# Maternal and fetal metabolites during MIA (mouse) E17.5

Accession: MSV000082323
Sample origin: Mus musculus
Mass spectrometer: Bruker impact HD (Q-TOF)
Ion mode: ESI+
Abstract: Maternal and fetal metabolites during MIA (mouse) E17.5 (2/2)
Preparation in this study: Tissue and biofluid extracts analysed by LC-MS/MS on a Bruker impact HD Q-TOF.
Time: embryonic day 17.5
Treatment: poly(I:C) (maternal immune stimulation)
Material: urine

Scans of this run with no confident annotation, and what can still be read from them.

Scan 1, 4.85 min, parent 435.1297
(119.0481 12) [C8H7O+]
(121.0656 20) [C8H9O+]
(137.0581 6)
(137.1361 7)
(149.0586 71) [C9H9O2+]
(165.0544 18) [C9H9O3+]
(167.0425 6)
(194.0959 5)
(213.0966 12)
(259.0986 100) [C15H15O4+]
(260.1008 12)
(271.1349 8) [C17H19O3+]
(315.2313 6)
(338.0982 7)
(398.6898 6)
(411.0242 9)
(433.2011 8)
(435.1330 8) [precursor]
Result: Likely formula C21H22O10 ([M+H]+, ion C21H23O10+). Confidence 0.79.

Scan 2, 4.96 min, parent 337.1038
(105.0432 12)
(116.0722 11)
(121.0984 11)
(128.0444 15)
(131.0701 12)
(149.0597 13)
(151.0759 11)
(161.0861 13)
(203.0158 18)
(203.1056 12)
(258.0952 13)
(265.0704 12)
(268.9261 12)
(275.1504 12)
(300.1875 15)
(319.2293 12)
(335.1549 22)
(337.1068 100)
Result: Tentative composition C18H18NaO5+. This scan alone may not settle the call.

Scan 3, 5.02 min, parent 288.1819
(76.0387 22) [C2H6NO2+]
(85.1008 14) [C6H13+]
(94.0694 9)
(97.0633 9)
(109.0973 9)
(111.0442 10) [C6H7O2+]
(113.0931 10)
(133.1003 9) [C10H13+]
(135.1198 19)
(145.0643 11) [C10H9O+]
(174.9704 10)
(195.1402 12)
(228.1616 21)
(229.1703 9)
(252.1529 10)
(270.1697 100) [C14H24NO4+ (loss of H2O)]
(271.1746 23)
(288.1778 41) [precursor]
Result: Tentative composition C14H26NO5+. This scan alone may not settle the call. Confidence 0.82.

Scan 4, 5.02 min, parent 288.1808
(76.0460 5)
(85.1012 5) [C6H13+]
(113.0956 4)
(142.0482 6)
(149.1313 14) [C11H17+]
(150.1390 4)
(151.1100 5)
(153.1278 9) [C10H17O+]
(186.0778 5)
(195.1404 4)
(228.1587 7) [C12H22NO3+ (loss of C2H4O2)]
(252.1556 6)
(253.1740 6)
(259.0347 4)
(270.1707 100) [C14H24NO4+ (loss of H2O)]
(271.1672 25)
(286.2093 5)
(288.1798 73) [precursor]
Result: Tentative composition C14H26NO5+. Confidence 0.58.

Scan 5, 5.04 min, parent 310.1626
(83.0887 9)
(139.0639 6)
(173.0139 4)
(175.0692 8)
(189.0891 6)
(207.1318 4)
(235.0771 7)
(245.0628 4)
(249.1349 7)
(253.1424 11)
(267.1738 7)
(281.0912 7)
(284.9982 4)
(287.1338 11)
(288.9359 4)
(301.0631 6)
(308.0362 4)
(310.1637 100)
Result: Tentative composition C14H25NNaO5+. This ion alone may not settle the call.

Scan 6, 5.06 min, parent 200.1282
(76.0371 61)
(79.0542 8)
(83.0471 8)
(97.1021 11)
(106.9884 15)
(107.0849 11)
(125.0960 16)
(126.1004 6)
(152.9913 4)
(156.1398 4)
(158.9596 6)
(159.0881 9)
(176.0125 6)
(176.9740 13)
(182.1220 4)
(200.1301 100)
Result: Neutral losses: C2H5NO2 to 125.0960.

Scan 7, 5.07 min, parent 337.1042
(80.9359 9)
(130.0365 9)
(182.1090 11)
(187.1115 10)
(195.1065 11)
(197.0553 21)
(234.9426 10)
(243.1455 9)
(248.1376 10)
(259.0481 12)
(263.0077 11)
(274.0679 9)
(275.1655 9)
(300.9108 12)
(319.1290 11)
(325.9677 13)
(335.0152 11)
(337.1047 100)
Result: Tentative composition C18H18NaO5+. This scan alone may not settle the call.

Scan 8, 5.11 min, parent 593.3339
(225.1405 7) [C15H17N2+]
(243.9600 5)
(270.1304 5)
(285.1612 8) [C17H21N2O2+]
(286.1567 12)
(310.0628 4)
(343.0927 4) [C17H15N2O6+]
(343.1640 67)
(344.0654 4)
(344.1727 100)
(345.1750 16)
(346.1737 5) [C18H24N3O4+]
(454.9397 4)
(468.2545 14) [C31H34NO3+]
(469.2559 12) [C28H37O6+]
(470.2581 8)
(591.3224 6)
(593.3351 83) [precursor]
Result: Likely formula C33H44N4O6 ([M+H]+, ion C33H45N4O6+). Class: Tetrapyrroles and derivatives. Confidence 0.83.
Structure candidates for C33H44N4O6 [M+H]+, most likely first: CCC1=C(C)C(=O)NC1CC1=NC(=Cc2[nH]c(CC3NC(=O)C(CC)C3C)c(C)c2CCC(=O)O)C(CCC(=O)O)=C1C (in silico) (0.12) | CCC=C(C)C(Cc1[nH]c(C=C2N=C(CC3NC(=O)C(C)=C3CC)C(C)=C2CCC(=O)O)c(CCC(=O)O)c1C)NC=O (0.04) | something else (0.84)

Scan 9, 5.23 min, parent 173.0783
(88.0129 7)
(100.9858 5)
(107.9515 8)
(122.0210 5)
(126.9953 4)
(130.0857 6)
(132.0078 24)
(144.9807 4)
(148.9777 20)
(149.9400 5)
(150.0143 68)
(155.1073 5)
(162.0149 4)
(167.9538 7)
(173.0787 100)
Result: Tentative composition C6H14NaO4+. This spectrum alone may not be enough to confirm it. Much of the strong signal is not assigned to this ion.

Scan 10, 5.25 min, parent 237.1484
(133.1007 4) [C10H13+]
(135.0587 5)
(135.0804 69) [C9H11O+]
(137.0807 5)
(137.1337 5) [C10H17+]
(147.1144 5)
(178.0797 5)
(181.0375 7)
(181.0852 100) [C10H13O3+ (loss of C4H8)]
(182.0968 11)
(183.0965 6)
(186.0773 4)
(195.0217 4)
(214.9321 4)
(218.9331 4)
(232.9763 4)
(235.1334 5)
(237.1479 49) [precursor]
Result: Tentative composition C14H21O3+. This ion alone may not settle the call. Confidence 0.73.

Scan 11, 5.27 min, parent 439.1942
(135.0765 2)
(136.0837 1)
(181.0864 11) [C10H13O3+]
(182.0842 3)
(183.0900 1)
(203.0551 5) [C8H11O6+]
(205.0751 1)
(237.1510 5)
(238.1519 2)
(259.1297 12) [C14H20NaO3+]
(260.1342 2)
(261.1183 1)
(277.1423 1)
(290.9620 1)
(365.1276 1)
(369.0930 1)
(437.2122 2)
(439.1940 100) [precursor]
Result: Tentative composition C20H32NaO9+. This ion alone may not settle the call. Confidence 0.72.

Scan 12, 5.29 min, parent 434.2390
(95.0487 5) [C6H7O+]
(135.0793 25) [C9H11O+]
(164.0746 4)
(177.1223 3)
(181.0852 100) [C10H13O3+]
(182.0987 7)
(201.0686 6) [C16H9+]
(215.0139 5)
(215.9906 4)
(237.1491 74) [C14H21O3+]
(238.1502 10)
(301.0990 5)
(301.3061 5)
(311.1069 4)
(392.8630 4)
(404.9261 7)
(409.0540 4)
(414.0204 5)
Result: Tentative composition C20H36NO9+. Confidence 0.74.

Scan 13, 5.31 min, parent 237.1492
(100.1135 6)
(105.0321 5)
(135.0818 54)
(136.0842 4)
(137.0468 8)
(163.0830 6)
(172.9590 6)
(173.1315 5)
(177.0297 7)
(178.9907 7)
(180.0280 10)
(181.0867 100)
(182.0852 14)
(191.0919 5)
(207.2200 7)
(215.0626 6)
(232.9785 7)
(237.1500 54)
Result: Neutral losses: C4H8 to 181.0867.

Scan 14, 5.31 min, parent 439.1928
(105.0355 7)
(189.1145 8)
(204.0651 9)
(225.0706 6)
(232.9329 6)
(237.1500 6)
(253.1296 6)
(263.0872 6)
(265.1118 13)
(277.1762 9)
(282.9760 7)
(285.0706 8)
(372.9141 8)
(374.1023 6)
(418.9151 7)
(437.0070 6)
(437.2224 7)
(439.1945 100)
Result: Tentative composition C20H32NaO9+. This ion alone may not settle the call.

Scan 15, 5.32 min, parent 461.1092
(144.0831 3)
(164.9141 2)
(213.0627 3)
(225.0555 3)
(229.0913 3)
(254.0794 3)
(270.0608 4)
(271.0584 3)
(283.3366 3)
(285.0760 100) [C16H13O5+]
(286.0780 14)
(288.1010 3)
(311.9496 3)
(317.1122 3)
(355.3615 3)
(384.7870 3)
(411.0029 3)
(461.1070 15) [precursor]
Result: Likely formula C22H20O11 ([M+H]+, ion C22H21O11+). Class: Flavonoids. Confidence 0.82.
